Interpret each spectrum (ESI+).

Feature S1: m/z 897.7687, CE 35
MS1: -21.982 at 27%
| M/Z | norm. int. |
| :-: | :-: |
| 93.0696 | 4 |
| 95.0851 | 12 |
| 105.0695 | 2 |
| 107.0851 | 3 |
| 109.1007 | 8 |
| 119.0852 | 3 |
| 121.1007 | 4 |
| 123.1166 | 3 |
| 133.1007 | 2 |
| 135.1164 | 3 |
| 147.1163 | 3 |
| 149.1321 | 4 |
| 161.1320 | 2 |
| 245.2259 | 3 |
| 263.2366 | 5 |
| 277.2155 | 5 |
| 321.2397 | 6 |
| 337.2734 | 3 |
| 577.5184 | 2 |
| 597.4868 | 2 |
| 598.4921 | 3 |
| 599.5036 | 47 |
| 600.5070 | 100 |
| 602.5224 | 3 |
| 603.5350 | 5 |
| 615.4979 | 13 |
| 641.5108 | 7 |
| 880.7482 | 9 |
Composition C57H102NO6+; not identified further. The selected precursor is its M+1 isotope peak. Retention 11.6 min.

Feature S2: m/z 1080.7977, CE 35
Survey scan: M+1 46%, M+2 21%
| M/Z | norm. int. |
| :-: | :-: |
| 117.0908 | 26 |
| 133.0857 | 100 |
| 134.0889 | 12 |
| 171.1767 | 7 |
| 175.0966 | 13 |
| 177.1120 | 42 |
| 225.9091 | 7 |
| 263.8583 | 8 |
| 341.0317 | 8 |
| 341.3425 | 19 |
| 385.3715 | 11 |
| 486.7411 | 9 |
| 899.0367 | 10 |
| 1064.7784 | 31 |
Tentatively CCCCCCCCCCCCCCCCCCOCCOCCOCCOCCOCCOCCOCCOCCOCCOCCOCCOCCOCCOCCOCCOCCOCCOCCO or a related isomer (C54H110O19, [M+NH4]+). (p = 0.52). Retention 12.9 min.
Assigned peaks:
  385.3715: C27H47N+•
  341.3425: C22H45O2+
  177.1120: C8H17O4+
  175.0966: C8H15O4+
  117.0908: C6H13O2+
Ranked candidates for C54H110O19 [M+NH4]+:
  CCCCCCCCCCCCCCCCCCOCCOCCOCCOCCOCCOCCOCCOCCOCCOCCOCCOCCOCCOCCOCCOCCOCCOCCO 0.31
  other 0.69

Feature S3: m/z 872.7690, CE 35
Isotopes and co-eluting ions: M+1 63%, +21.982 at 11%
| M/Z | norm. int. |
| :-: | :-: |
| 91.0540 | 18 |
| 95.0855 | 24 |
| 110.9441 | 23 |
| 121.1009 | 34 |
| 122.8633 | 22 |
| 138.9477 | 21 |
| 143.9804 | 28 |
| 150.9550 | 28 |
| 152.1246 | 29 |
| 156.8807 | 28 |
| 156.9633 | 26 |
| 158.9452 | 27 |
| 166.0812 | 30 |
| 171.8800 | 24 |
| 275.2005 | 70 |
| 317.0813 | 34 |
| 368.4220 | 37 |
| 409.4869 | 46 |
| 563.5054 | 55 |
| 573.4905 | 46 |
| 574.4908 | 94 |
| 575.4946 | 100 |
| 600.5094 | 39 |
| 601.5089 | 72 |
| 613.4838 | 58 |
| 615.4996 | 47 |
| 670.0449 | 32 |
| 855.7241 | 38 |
Tentative composition C55H102NO6+. Retention 11.5 min.

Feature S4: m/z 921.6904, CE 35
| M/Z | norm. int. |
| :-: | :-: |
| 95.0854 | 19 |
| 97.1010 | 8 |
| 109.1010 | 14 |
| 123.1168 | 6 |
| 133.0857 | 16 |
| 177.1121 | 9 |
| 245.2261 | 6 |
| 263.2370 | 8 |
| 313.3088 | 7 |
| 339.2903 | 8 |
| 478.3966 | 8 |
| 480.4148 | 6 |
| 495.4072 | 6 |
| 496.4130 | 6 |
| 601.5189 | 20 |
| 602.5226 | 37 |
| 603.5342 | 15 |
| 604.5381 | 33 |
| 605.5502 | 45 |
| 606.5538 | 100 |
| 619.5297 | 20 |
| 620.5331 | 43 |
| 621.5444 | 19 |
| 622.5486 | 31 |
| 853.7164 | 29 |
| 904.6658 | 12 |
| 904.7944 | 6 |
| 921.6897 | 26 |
Small ions: 123.1168 C9H15+, 109.1010 C8H13+, 97.1010 C7H13+, 95.0854 C7H11+. No formula scored well. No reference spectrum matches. The spectrum may be mixed. Retention 11.9 min.

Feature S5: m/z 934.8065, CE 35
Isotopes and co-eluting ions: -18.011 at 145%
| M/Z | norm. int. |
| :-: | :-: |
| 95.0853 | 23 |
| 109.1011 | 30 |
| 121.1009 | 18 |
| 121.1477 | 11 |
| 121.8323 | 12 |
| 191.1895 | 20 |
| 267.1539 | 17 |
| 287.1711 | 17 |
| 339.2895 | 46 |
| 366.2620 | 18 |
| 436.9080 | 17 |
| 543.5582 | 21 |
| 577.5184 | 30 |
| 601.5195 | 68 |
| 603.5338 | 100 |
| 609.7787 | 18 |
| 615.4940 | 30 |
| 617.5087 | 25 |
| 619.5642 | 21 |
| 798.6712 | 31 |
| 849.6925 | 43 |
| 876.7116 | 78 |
Small ions: 109.1011 C8H13+, 95.0853 C7H11+. No formula scored well. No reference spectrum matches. Retention 11.6 min.

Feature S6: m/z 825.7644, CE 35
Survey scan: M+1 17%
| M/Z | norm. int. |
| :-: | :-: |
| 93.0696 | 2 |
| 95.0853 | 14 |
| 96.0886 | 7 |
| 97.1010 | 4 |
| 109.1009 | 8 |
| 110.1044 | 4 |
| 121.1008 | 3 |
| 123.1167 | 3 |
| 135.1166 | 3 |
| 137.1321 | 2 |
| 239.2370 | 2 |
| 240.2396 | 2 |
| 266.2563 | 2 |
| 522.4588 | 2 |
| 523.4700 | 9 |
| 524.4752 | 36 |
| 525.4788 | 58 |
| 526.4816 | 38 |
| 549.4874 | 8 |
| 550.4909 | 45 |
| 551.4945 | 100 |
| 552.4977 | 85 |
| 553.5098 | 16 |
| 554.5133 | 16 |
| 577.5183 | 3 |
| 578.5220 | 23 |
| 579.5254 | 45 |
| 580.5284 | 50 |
Composition C50H101N2O6+; not identified further. This ion alone may not settle the call. Retention 12.4 min.

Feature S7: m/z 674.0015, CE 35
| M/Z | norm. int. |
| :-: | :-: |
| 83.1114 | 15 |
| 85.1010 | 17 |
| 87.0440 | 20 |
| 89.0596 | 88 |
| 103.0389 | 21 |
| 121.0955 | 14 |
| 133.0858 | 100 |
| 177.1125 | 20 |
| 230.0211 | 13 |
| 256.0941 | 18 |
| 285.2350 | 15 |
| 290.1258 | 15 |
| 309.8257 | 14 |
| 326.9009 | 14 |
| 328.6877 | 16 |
Small ions: 103.0389 C4H7O3+, 89.0596 C4H9O2+, 87.0440 C4H7O2+, 85.1010 C6H13+. No formula scored well. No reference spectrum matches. Retention 12.2 min.

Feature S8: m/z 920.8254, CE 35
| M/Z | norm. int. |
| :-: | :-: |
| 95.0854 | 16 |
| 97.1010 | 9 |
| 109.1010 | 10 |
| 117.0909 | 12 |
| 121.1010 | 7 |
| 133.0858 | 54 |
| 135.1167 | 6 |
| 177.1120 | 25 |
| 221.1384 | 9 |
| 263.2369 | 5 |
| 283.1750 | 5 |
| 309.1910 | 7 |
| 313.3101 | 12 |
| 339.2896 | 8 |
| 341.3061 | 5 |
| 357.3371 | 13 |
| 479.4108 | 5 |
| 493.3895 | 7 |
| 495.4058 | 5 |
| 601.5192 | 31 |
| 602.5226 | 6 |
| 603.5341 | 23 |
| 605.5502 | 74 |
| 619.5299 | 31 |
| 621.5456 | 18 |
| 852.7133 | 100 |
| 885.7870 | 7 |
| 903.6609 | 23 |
Composition C57H110NO7+; not identified further. Class: Glycerolipids. (p = 0.96) The spectrum may be mixed. Retention 12.0 min.
Assigned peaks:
  885.7870: C57H105O6+ (loss of H2O + NH3)
  621.5456: C39H73O5+
  619.5299: C39H71O5+
  605.5502: C39H73O4+
  603.5341: C39H71O4+
  495.4058: C30H55O5+
  493.3895: C30H53O5+
  479.4108: C30H55O4+
  357.3371: C22H45O3+
  341.3061: C21H41O3+
  339.2896: C21H39O3+
  313.3101: C20H41O2+
  309.1910: C14H29O7+
  283.1750: C12H27O7+
  263.2369: C18H31O+
  135.1167: C10H15+
  117.0909: C6H13O2+
  109.1010: C8H13+
  97.1010: C7H13+
  95.0854: C7H11+

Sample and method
Sample origin: Homo sapiens
MS platform: Obitrap ID-X Tribrid
Time: 2-10 days (fresh, pre-placement)
Material: tibial bone
Method: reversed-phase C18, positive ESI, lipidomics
Clinical group: deceased body donor
Decomposition stage: Fresh
Title: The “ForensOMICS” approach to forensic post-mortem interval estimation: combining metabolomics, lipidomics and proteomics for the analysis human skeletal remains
